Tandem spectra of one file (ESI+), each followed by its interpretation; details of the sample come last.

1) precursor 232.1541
(55.0545; 150) C4H7+|(67.0544; 116) C5H7+|(72.0807; 178) C4H10N+|(85.0284; 316) C4H5O2+|(86.0600; 958) C4H8NO+|(86.0963; 292) C5H12N+|(97.0647; 107) C6H9O+|(99.0437; 87) C5H7O2+|(100.0758; 103) C5H10NO+|(111.9683; 109)|(112.0757; 84) C6H10NO+|(113.0597; 102) C6H9O2+|(143.0701; 289) C7H11O3+|(165.0502; 582)|(168.1018; 110) C9H14NO2+|(173.0806; 94) C8H13O4+|(178.0857; 103)|(186.1126; 126) C9H16NO3+|(188.1167; 91)|(191.0292; 557)|(196.0964; 83)|(197.0804; 90)|(208.9592; 178)|(209.0399; 1000)|(214.1076; 137)|(215.0902; 86)|(227.0497; 155)|(232.1529; 284) C11H22NO4+ precursor
Ion formula C11H22NO4+; adduct and structure open. A better scan would help confirm this. Eluted at 43 s.

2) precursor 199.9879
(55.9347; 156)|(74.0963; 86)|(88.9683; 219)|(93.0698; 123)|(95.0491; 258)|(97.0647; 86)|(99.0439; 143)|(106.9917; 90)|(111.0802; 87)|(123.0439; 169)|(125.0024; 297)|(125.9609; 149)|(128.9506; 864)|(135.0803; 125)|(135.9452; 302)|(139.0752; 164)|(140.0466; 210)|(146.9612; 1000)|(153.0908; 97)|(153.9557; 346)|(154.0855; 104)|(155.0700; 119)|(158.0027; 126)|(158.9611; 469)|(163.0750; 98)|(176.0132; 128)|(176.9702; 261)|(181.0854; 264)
Likely iron adduct ion: FeC5H8N2O3+. Eluted at 44 s.

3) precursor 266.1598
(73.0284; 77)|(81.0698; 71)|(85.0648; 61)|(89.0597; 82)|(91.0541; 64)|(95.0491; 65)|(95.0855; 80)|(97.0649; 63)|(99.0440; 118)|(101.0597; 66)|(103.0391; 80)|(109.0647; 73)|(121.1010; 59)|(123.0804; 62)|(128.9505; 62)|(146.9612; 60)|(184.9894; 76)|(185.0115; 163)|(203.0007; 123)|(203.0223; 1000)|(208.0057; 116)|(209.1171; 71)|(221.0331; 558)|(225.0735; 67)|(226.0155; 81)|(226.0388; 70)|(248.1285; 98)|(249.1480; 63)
Ion formula probably C11H24NO6+. A better scan would help confirm this. Much of the strong signal is not assigned to this ion. Eluted at 42 s.

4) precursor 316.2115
(57.0702; 17)|(62.0602; 32) C2H8NO+|(81.0698; 35) C6H9+|(84.0807; 27) C5H10N+|(85.0647; 34) C5H9O+|(87.0440; 22) C4H7O2+|(102.0913; 541) C5H12NO+|(115.0388; 38) C5H7O3+|(123.1167; 135) C9H15+|(128.1069; 21)|(149.0596; 52) C9H9O2+|(150.0630; 35)|(159.0650; 99) C7H11O4+|(176.0916; 135) C7H14NO4+|(184.1696; 19)|(216.1228; 524) C10H18NO4+|(217.1263; 28)|(218.9948; 66)|(245.0105; 17)|(255.0806; 65)|(257.0103; 31)|(273.0910; 38)|(275.0211; 48)|(293.0312; 44)|(316.2114; 1000) C16H30NO5+ precursor
[M+H]+ of C16H29NO5; best candidate, uncertain: COC(=O)CCC(=O)OCCN1C(C)(C)CC(O)CC1(C)C. Class: Fatty Acyls. Eluted at 49 s.
Ranked candidates for C16H29NO5 [M+H]+: COC(=O)CCC(=O)OCCN1C(C)(C)CC(O)CC1(C)C, p=0.59; C=C(CC(=O)OC)OOCCN1C(C)(C)CC(O)CC1(C)C, p=0.07; COC(=O)CCC(=O)OCCN1C(C)(C)CCC(O)C1(C)C, p=0.05; none of these, p=0.29

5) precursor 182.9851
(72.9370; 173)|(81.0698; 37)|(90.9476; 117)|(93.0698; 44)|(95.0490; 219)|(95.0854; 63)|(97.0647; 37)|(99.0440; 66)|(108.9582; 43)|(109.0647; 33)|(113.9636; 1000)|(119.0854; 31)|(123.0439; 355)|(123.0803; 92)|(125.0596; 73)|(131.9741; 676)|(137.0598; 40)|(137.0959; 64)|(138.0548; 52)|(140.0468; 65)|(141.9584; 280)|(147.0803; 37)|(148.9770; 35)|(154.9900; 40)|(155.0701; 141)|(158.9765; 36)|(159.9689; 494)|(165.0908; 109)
Likely iron adduct ion: FeC5H7N2O2+. Eluted at 38 s.

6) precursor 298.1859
(70.0650; 56)|(84.0443; 51)|(87.0440; 165) C4H7O2+|(89.0596; 321) C4H9O2+|(95.0490; 47) C6H7O+|(95.0856; 46) C7H11+|(99.0439; 68) C5H7O2+|(103.0389; 574) C4H7O3+|(107.0491; 60) C7H7O+|(109.0644; 45) C7H9O+|(121.0857; 176) C5H13O3+|(122.0712; 48)|(131.0703; 201) C6H11O3+|(133.0859; 404) C6H13O3+|(147.0648; 138) C6H11O4+|(151.0964; 53) C6H15O4+|(152.0569; 169)|(166.0726; 232)|(207.1226; 407) C9H19O5+|(211.0754; 49)|(235.1177; 255) C10H19O6+|(253.1279; 1000) C10H21O7+|(254.1312; 59)|(298.1856; 104) C12H28NO7+ precursor
C12H28NO7+; most likely C12H24O7 as [M+NH4]+. No structure assigned. A better scan would help confirm this. Eluted at 28 s.
Ranked candidates for C12H24O7 [M+NH4]+: CCOC(=O)COCCOCCOCCOCCO, p=0.39; none of these, p=0.61

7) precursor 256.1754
(57.0701; 88) C4H9+|(67.0543; 64) C5H7+|(69.0700; 72) C5H9+|(70.0652; 55)|(71.0491; 50) C4H7O+|(71.0855; 50) C5H11+|(81.0698; 76) C6H9+|(83.0854; 62) C6H11+|(87.0440; 51) C4H7O2+|(89.0596; 1000) C4H9O2+|(93.0698; 76) C7H9+|(95.0490; 71) C6H7O+|(95.0854; 83) C7H11+|(97.0649; 80) C6H9O+|(97.1011; 50) C7H13+|(99.0440; 89) C5H7O2+|(107.0703; 52) C4H11O3+|(109.1011; 53) C8H13+|(111.0804; 98) C7H11O+|(121.1011; 50) C9H13+|(123.0804; 49) C8H11O+|(125.0957; 58) C8H13O+|(133.0858; 718) C6H13O3+|(137.0598; 52) C8H9O2+|(151.0965; 73) C6H15O4+|(177.1122; 100) C8H17O4+|(215.0364; 94)|(239.1486; 870) C10H23O6+
[M+NH4]+ of C10H22O6; best candidate, uncertain: pentaethylene glycol, OCCOCCOCCOCCOCCO. Eluted at 47 s.
Ranked candidates for C10H22O6 [M+NH4]+: pentaethylene glycol, OCCOCCOCCOCCOCCO, p=0.63; none of these, p=0.37

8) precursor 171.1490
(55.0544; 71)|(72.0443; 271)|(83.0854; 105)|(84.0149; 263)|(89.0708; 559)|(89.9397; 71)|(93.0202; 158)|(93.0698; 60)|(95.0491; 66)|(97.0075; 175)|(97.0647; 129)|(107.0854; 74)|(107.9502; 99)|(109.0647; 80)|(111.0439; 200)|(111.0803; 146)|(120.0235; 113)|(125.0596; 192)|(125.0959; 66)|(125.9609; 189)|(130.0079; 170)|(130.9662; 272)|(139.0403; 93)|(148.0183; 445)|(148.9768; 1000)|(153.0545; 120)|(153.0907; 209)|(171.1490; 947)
Ion formula probably C9H19N2O+. A better scan would help confirm this. Much of the strong signal is not assigned to this ion. Eluted at 42 s.

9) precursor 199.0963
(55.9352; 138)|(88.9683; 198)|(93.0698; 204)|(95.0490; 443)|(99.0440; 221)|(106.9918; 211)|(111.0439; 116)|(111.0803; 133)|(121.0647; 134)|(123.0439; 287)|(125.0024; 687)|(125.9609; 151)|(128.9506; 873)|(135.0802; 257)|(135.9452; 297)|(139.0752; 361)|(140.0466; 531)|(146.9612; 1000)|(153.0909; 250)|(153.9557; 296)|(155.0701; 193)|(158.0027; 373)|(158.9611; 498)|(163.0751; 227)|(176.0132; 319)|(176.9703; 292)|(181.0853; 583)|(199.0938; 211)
C10H15O4+; most likely C10H14O4 as [M+H]+. No structure assigned. Much of the strong signal is not assigned to this ion. Eluted at 45 s.

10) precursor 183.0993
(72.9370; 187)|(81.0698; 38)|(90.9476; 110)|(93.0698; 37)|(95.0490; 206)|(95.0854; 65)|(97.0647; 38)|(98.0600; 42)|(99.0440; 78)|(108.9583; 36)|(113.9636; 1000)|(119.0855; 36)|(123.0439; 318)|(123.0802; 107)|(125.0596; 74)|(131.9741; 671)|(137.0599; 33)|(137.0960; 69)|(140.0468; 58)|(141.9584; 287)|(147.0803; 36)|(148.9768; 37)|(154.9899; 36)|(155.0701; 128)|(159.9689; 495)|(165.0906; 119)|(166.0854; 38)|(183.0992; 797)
Ion formula probably C6H11N6O+. A better scan would help confirm this. Much of the strong signal is not assigned to this ion. Eluted at 46 s.

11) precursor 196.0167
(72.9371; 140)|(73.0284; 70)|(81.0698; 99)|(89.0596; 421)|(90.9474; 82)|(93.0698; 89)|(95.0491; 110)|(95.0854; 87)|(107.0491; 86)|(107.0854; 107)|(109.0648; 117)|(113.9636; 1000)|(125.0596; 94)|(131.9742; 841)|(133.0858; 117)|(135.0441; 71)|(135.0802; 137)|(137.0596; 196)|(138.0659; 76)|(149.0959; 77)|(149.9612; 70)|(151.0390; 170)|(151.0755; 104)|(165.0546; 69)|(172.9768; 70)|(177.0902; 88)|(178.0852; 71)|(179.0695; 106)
Likely iron adduct ion: FeC6H10N3O+. Eluted at 46 s.

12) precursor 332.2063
(70.0653; 66)|(86.0963; 88)|(105.0334; 47) C7H5O+|(113.0597; 78) C6H9O2+|(137.0596; 246) C8H9O2+|(139.0390; 64) C7H7O3+|(149.0596; 1000) C9H9O2+|(150.0632; 54)|(167.0702; 288) C9H11O3+|(188.9245; 91)|(203.0227; 74)|(204.0260; 71)|(221.0333; 71)|(222.0364; 51)|(275.1100; 64)|(308.8993; 48)|(332.2076; 45) C16H30NO6+ precursor
C16H30NO6+; most likely C16H26O6 as [M+NH4]+. No structure assigned. A better scan would help confirm this. Eluted at 41 s.

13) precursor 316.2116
(57.0701; 23)|(84.0807; 34) C5H10N+|(85.0647; 48) C5H9O+|(99.0439; 22)|(102.0913; 182) C5H12NO+|(115.0389; 36) C5H7O3+|(123.1167; 67) C9H15+|(149.0596; 77) C9H9O2+|(150.0631; 57)|(159.0650; 128) C7H11O4+|(176.0916; 200) C7H14NO4+|(216.1229; 705) C10H18NO4+|(217.1261; 41)|(316.2113; 1000) C16H30NO5+ precursor
[M+H]+ of C16H29NO5; best candidate, uncertain: COC(=O)CCC(=O)OCCN1C(C)(C)CC(O)CC1(C)C. Eluted at 28 s.
Ranked candidates for C16H29NO5 [M+H]+: COC(=O)CCC(=O)OCCN1C(C)(C)CC(O)CC1(C)C, p=0.64; C=C(CC(=O)OC)OOCCN1C(C)(C)CC(O)CC1(C)C, p=0.06; COC(=O)CCC(=O)OCCN1C(C)(C)CCC(O)C1(C)C, p=0.03; none of these, p=0.27

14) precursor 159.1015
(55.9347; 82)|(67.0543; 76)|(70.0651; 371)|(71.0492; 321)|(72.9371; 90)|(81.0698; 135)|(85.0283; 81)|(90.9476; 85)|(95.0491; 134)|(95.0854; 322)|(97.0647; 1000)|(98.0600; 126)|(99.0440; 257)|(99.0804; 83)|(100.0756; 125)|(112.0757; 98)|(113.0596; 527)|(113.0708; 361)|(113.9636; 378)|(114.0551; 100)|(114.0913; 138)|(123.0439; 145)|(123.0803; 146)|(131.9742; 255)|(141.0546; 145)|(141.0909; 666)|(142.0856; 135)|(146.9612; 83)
Precursor loses H2O to 141.0909, 2 H2O to 123.0803, C2H6O to 113.0596, CH2O2 + H2O to 95.0854. By mass alone: 141.0909 C8H13O2+, 114.0913 C6H12NO+, 114.0551 C5H8NO2+, 113.0708 C5H9N2O+, 113.0596 C6H9O2+, 112.0757 C6H10NO+, 100.0756 C5H10NO+, 99.0804 C6H11O+, 99.0440 C5H7O2+, 98.0600 C5H8NO+, 97.0647 C6H9O+, 95.0854 C7H11+, 85.0283 C4H5O2+, 81.0698 C6H9+, 71.0492 C4H7O+, 67.0543 C5H7+. Eluted at 30 s.

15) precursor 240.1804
(89.0596; 1000) C4H9O2+|(90.0629; 83)|(99.0441; 38)|(103.0389; 160) C4H7O3+|(107.0702; 63) C4H11O3+ (piece *OCCOCCO)|(133.0858; 475)|(134.0890; 54)|(151.0964; 51) C6H15O4+ (piece *OCCOCCOCCO)|(177.1122; 70) C8H17O4+|(181.0495; 32)|(195.1227; 725) C8H19O5+|(196.1257; 38)|(197.0288; 52)|(217.0302; 30)
Likely 3,6,9,12-Tetraoxatetradecan-1-ol, CCOCCOCCOCCOCCO (C10H22O5, [M+NH4]+). Class: Organooxygen compounds. Eluted at 37 s.
Ranked candidates for C10H22O5 [M+NH4]+: 3,6,9,12-Tetraoxatetradecan-1-ol, CCOCCOCCOCCOCCO, p=0.71; none of these, p=0.29

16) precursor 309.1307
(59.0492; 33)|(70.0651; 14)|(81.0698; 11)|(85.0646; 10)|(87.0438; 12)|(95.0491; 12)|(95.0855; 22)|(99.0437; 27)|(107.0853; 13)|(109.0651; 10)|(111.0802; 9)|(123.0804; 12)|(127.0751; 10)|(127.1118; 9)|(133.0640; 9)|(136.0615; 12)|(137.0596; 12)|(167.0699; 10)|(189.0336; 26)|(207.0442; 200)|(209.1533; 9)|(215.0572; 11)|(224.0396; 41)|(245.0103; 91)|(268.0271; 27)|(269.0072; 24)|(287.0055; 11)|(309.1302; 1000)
Ion formula C14H22NaO6+; adduct and structure open. This ion alone may not settle the call. Eluted at 46 s.

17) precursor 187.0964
(55.0545; 127) C4H7+|(67.0543; 405) C5H7+|(81.0698; 701) C6H9+|(83.0854; 165) C6H11+|(85.0647; 209) C5H9O+|(88.0216; 192)|(95.0855; 305) C7H11+|(99.0804; 420) C6H11O+|(101.0597; 211) C5H9O2+|(105.0699; 134) C8H9+|(109.0648; 340) C7H9O+|(111.0440; 207) C6H7O2+|(113.0596; 151) C6H9O2+|(123.0803; 907) C8H11O+|(123.1165; 135)|(126.0913; 433)|(127.0752; 433) C7H11O2+|(129.0545; 192) C6H9O3+|(140.0702; 139)|(141.0909; 1000) C8H13O2+|(146.0600; 676)|(151.0752; 516) C9H11O2+|(154.0579; 137)|(164.9841; 128)|(169.0858; 461) C9H13O3+|(170.1174; 143)|(181.9507; 141)|(187.0976; 317) C9H15O4+ precursor
C9H15O4+; most likely C9H14O4 as [M+H]+. No structure assigned. Eluted at 48 s.

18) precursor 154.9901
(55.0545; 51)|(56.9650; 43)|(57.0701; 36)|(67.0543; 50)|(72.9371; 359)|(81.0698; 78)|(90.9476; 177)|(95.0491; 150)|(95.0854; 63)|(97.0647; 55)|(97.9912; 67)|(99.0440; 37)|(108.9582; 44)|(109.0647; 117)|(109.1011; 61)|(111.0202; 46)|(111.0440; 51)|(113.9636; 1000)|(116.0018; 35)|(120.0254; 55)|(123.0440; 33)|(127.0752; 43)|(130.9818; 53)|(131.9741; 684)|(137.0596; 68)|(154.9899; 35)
Reads as inorganic or metal-containing ion. Eluted at 48 s.

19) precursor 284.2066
(89.0596; 528) C4H9O2+|(133.0858; 441) C6H13O3+|(151.0963; 41) C6H15O4+|(177.1119; 81)|(239.1486; 1000) C10H23O6+|(240.1521; 59)|(243.0145; 61)|(244.0114; 42)|(253.0855; 31)|(284.2082; 32) C12H30NO6+ precursor
[M+NH4]+ of C12H26O6; best candidate, uncertain: 3,6,9,12,15-Pentaoxaheptadecan-1-ol, CCOCCOCCOCCOCCOCCO. Class: Organooxygen compounds. Eluted at 40 s.
Ranked candidates for C12H26O6 [M+NH4]+: 3,6,9,12,15-Pentaoxaheptadecan-1-ol, CCOCCOCCOCCOCCOCCO, p=0.54; none of these, p=0.46

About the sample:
Source given for the study: built environment
Instrument: Q Exactive
Material: plastic surface swab
Extract: 50% ethanol
Method: C18 positive ESI Q Exactive Plus
Surface location: elevator_floorButton
Setting: research building
Title: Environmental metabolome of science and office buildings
